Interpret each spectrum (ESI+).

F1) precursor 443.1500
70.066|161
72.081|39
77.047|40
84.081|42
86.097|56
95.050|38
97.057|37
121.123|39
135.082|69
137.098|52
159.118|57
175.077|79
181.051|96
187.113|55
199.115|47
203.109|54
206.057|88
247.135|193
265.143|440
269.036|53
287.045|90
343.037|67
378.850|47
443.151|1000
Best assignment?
Low-mass fragments fit 95.050 C6H7O+, 86.097 C5H12N+, 84.081 C5H10N+, 72.081 C4H10N+, 70.066 C4H8N+. Often a marker: 70.066 (proline immonium); isomers are possible. RT 1.4 min.

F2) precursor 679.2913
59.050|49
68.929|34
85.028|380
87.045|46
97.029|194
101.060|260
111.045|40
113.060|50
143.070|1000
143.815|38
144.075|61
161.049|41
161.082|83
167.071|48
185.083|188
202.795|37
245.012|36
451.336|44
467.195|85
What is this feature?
Low-mass fragments fit 97.029 C5H5O2+, 85.028 C4H5O2+. RT 1.4 min.

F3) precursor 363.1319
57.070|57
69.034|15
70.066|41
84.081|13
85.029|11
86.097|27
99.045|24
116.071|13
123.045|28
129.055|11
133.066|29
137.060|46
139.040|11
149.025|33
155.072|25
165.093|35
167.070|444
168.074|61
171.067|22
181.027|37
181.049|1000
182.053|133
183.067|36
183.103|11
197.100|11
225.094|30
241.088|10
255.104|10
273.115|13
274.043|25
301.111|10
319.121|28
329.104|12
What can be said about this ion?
Tentative composition C18H20FN2O5+. Class: Benzene and substituted derivatives. RT 1.5 min.
Peak assignments: 57.070: C4H9+ | 70.066: C4H8N+

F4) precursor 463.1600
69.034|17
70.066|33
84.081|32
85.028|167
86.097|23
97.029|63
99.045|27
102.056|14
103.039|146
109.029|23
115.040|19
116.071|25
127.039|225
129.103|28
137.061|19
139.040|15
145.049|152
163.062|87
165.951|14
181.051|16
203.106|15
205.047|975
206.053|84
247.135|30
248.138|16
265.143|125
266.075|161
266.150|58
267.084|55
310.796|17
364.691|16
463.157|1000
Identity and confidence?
C21H28NaO10+; most likely C21H28O10 as [M+Na]+. No structure assigned. A better scan would help confirm this. RT 1.5 min.
Peak assignments: 85.028: C4H5O2+ | 97.029: C5H5O2+ | 103.039: C4H7O3+ | 127.039: C6H7O3+ | 145.049: C6H9O4+ | 205.047: C9H10NaO4+ | 265.143: C15H21O4+ (C6H7NaO6 lost) | 463.157: C21H28NaO10+ (precursor)
Ranked candidates for C21H28O10 [M+Na]+: COc1cc(C(O)C(CO)Oc2c(OC)cc(C(O)C(O)CO)cc2OC)ccc1O 17% | not listed 83%

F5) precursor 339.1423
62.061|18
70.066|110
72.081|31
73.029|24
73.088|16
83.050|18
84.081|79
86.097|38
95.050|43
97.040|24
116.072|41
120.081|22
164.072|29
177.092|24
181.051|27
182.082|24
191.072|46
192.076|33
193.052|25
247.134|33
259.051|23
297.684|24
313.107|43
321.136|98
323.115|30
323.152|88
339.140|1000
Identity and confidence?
Precursor loses C6H10O5 to 177.092. Low-mass fragments fit 120.081 C8H10N+, 116.072 C5H10NO2+, 97.040 C4H5N2O+, 95.050 C6H7O+, 86.097 C5H12N+, 84.081 C5H10N+, 83.050 C5H7O+, 73.029 C3H5O2+, 72.081 C4H10N+, 70.066 C4H8N+, 62.061 C2H8NO+. Often a marker: 120.081 (phenylalanine immonium), 86.097 (leucine or isoleucine immonium), 84.081 (lysine or pipecolate immonium); isomers are possible. RT 1.5 min.

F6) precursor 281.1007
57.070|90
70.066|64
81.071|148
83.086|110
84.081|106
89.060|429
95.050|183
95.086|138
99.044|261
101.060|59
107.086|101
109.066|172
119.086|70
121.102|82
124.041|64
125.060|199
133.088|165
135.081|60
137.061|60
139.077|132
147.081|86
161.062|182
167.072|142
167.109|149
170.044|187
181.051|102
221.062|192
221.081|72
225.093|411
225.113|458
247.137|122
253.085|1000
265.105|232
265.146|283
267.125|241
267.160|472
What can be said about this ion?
Low-mass fragments fit 135.081 C9H11O+, 119.086 C9H11+, 107.086 C8H11+, 95.086 C7H11+, 95.050 C6H7O+, 89.060 C4H9O2+, 84.081 C5H10N+, 83.086 C6H11+, 81.071 C6H9+, 70.066 C4H8N+, 57.070 C4H9+. Often a marker: 89.060 (polyethylene glycol unit); isomers are possible. RT 1.5 min.

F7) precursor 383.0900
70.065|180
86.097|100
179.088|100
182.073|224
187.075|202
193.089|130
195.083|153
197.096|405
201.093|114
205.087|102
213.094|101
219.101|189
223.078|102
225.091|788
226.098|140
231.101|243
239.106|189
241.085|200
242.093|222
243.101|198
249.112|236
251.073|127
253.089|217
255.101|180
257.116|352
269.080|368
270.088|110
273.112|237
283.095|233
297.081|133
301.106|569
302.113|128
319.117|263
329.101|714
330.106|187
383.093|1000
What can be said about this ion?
Low-mass fragments fit 86.097 C5H12N+, 70.065 C4H8N+. Often a marker: 70.065 (proline immonium); isomers are possible. RT 1.5 min.

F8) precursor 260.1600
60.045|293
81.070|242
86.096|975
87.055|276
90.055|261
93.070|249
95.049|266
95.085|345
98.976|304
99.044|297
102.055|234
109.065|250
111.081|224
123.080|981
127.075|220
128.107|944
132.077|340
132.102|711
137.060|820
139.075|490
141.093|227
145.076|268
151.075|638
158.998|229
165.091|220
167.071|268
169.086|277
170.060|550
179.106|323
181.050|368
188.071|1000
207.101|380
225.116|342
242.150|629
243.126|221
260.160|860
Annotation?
Precursor loses H2O to 242.150. Low-mass fragments fit 102.055 C4H8NO2+, 95.085 C7H11+, 93.070 C7H9+, 90.055 C3H8NO2+, 87.055 C3H7N2O+, 86.096 C5H12N+, 81.070 C6H9+, 60.045 C2H6NO+. Often a marker: 86.096 (leucine or isoleucine immonium); isomers are possible. RT 1.6 min.

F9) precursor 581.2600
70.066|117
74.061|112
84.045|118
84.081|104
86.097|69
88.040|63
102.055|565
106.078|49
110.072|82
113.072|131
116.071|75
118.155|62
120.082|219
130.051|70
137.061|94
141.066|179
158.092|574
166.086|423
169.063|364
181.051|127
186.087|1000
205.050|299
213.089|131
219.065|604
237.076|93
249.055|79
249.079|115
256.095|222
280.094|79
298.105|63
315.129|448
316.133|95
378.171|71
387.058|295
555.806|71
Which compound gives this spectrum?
Low-mass fragments fit 120.082 C8H10N+, 116.071 C5H10NO2+, 113.072 C5H9N2O+, 102.055 C4H8NO2+, 88.040 C3H6NO2+, 86.097 C5H12N+, 84.081 C5H10N+, 84.045 C4H6NO+, 74.061 C3H8NO+, 70.066 C4H8N+. Often a marker: 120.082 (phenylalanine immonium); isomers are possible. RT 1.6 min.

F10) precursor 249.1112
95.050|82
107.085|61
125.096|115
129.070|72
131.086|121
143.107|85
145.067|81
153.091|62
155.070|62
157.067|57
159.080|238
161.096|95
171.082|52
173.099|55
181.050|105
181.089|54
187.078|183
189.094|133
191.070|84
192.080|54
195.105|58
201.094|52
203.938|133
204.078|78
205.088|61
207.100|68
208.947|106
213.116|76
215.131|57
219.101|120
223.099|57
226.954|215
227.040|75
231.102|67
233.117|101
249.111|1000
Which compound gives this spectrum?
Tentative composition C14H17O4+. RT 1.6 min.

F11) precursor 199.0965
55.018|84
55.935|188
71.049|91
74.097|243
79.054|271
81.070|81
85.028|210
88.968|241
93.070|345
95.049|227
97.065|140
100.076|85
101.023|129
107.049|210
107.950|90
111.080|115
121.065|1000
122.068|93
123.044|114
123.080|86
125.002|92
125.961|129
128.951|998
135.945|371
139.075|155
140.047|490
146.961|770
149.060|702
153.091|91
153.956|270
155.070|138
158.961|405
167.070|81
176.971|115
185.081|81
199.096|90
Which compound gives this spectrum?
C10H15O4+; most likely C10H14O4 as [M+H]+. No structure assigned. RT 1.6 min.
Peak assignments: 55.018: C3H3O+ (C7H12O3 lost) | 71.049: C4H7O+ (C6H8O3 lost) | 79.054: C6H7+ (C4H8O4 lost) | 81.070: C6H9+ (C4H6O4 lost) | 85.028: C4H5O2+ (C6H10O2 lost) | 93.070: C7H9+ (C3H6O4 lost) | 95.049: C6H7O+ (C4H8O3 lost) | 97.065: C6H9O+ (C4H6O3 lost) | 101.023: C4H5O3+ (C6H10O lost) | 107.049: C7H7O+ (C3H8O3 lost) | 111.080: C7H11O+ (C3H4O3 lost) | 121.065: C8H9O+ (C2H6O3 lost) | 123.044: C7H7O2+ (C3H8O2 lost) | 139.075: C8H11O2+ (C2H4O2 lost) | 149.060: C9H9O2+ (CH6O2 lost) | 153.091: C9H13O2+ (CH2O2 lost) | 155.070: C8H11O3+ (C2H4O lost) | 167.070: C9H11O3+ (CH4O lost) | 185.081: C9H13O4+ (CH2 lost) | 199.096: C10H15O4+ (precursor)

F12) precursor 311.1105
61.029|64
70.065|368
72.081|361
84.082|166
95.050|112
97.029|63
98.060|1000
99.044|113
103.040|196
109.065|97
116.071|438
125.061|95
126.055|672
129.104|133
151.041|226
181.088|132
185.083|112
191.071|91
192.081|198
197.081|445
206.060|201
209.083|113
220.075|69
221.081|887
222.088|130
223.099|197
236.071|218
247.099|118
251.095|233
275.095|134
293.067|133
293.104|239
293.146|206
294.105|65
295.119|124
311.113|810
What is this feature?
Low-mass fragments fit 125.061 C7H9O2+, 116.071 C5H10NO2+, 84.082 C5H10N+, 72.081 C4H10N+, 70.065 C4H8N+, 61.029 C2H5O2+. Often a marker: 84.082 (lysine or pipecolate immonium), 70.065 (proline immonium); isomers are possible. RT 1.6 min.

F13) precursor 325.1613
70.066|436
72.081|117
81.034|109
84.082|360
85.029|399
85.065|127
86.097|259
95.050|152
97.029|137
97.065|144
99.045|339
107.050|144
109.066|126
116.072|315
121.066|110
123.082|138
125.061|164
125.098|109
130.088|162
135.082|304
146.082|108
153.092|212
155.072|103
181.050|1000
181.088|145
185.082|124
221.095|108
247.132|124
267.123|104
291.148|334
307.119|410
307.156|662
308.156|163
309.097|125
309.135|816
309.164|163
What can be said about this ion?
Low-mass fragments fit 130.088 C6H12NO2+, 125.061 C7H9O2+, 121.066 C8H9O+, 116.072 C5H10NO2+, 109.066 C7H9O+, 107.050 C7H7O+, 99.045 C5H7O2+, 97.029 C5H5O2+, 86.097 C5H12N+, 85.029 C4H5O2+, 84.082 C5H10N+, 72.081 C4H10N+, 70.066 C4H8N+. Often a marker: 86.097 (leucine or isoleucine immonium), 84.082 (lysine or pipecolate immonium), 70.066 (proline immonium); isomers are possible. RT 1.6 min.

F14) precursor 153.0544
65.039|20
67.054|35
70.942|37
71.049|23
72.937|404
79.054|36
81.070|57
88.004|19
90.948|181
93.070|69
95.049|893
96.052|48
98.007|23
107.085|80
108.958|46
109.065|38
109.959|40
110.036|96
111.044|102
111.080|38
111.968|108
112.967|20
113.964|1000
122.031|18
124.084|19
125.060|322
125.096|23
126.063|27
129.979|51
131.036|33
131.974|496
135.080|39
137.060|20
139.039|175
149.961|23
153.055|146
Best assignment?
Composition C8H9O3+; not identified further. May be an in-source fragment. Some main peaks are unassigned, so the spectrum may be mixed. RT 1.6 min.

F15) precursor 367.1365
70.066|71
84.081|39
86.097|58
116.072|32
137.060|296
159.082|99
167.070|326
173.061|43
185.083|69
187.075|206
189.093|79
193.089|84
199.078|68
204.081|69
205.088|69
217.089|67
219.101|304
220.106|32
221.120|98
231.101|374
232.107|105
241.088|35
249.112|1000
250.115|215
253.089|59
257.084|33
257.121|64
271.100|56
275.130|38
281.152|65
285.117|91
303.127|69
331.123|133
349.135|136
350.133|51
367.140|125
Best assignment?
Tentative composition C18H23O8+. The call may need more than this one scan. RT 1.6 min.
Peak assignments: 137.060: C8H9O2+ | 167.070: C9H11O3+ | 173.061: C11H9O2+ (C7H14O6 lost) | 187.075: C12H11O2+ (C6H12O6 lost) | 219.101: C13H15O3+ (C5H8O5 lost) | 231.101: C14H15O3+ (C4H8O5 lost) | 249.112: C14H17O4+ (C4H6O4 lost) | 367.140: C18H23O8+ (precursor)

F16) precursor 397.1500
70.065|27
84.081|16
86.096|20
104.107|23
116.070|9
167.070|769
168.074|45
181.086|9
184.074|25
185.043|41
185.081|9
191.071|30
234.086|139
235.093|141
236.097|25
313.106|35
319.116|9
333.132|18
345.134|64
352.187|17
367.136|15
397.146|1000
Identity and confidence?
Tentatively Dihydrosyringin, COc1cc(CCCO)cc(OC)c1OC1OC(CO)C(O)C(O)C1O or a related isomer (C17H26O9, [M+Na]+). RT 1.7 min.
Peak assignments: 167.070: C9H11O3+ | 185.043: C6H10NaO5+ | 235.093: C11H16NaO4+ (C6H10O5 lost) | 397.146: C17H26NaO9+ (precursor)
Ranked candidates for C17H26O9 [M+Na]+: Dihydrosyringin, COc1cc(CCCO)cc(OC)c1OC1OC(CO)C(O)C(O)C1O 41% | not listed 59%

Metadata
Organism: Homo sapiens
Instrument: Q Exactive
Preparation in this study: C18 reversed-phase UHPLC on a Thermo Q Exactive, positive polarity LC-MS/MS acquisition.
Material: feces
Method: C18 RP-UHPLC, positive mode, Q Exactive
Title: ONR HumanStudy
